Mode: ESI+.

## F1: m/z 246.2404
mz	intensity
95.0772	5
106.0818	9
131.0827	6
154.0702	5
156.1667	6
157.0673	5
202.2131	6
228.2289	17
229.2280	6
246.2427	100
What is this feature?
Neutral losses: H2O to 228.2289. RT = 256 s

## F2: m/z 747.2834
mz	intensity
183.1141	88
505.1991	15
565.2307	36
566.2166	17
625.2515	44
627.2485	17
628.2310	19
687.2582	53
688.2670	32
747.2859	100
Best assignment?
No annotation. RT = 350 s

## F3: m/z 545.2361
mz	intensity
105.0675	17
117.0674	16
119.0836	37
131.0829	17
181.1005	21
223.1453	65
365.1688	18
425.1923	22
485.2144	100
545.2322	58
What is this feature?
Neutral losses: C2H4O2 to 485.2144. RT = 352 s

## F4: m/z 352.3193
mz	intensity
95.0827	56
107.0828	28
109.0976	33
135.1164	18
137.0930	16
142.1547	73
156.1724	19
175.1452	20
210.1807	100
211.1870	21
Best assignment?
Tentative composition C22H42NO2+. A better scan would help confirm this. Some main peaks are unassigned, so the spectrum may be mixed. RT = 420 s

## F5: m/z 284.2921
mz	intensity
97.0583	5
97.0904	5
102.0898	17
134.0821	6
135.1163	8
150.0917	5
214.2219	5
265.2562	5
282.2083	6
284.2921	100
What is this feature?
Unknown. RT = 469 s

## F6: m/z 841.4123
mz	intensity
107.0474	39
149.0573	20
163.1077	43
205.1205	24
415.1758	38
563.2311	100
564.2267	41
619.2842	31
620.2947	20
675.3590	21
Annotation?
By mass alone: 163.1077 C6H15N2O3+. RT = 582 s

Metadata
Source: Atta texana
Mass spectrometer: maXis
Study design: A laboratory Atta texana fungus garden fed maple leaves was deconstructed into maple leaves, four fungus garden layers (A to D, top to bottom) and three trash locations (top, middle, bottom). Extracts were profiled by LC-MS/MS to map how molecules change as plant material passes through the garden.
Setting: fungus garden layer B
Extract: dichloromethane-methanol (2:1)
Material: fungus garden
Method: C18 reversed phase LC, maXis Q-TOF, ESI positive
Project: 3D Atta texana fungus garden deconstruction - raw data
Keywords: Atta texana, Fungus-growing Atta texana
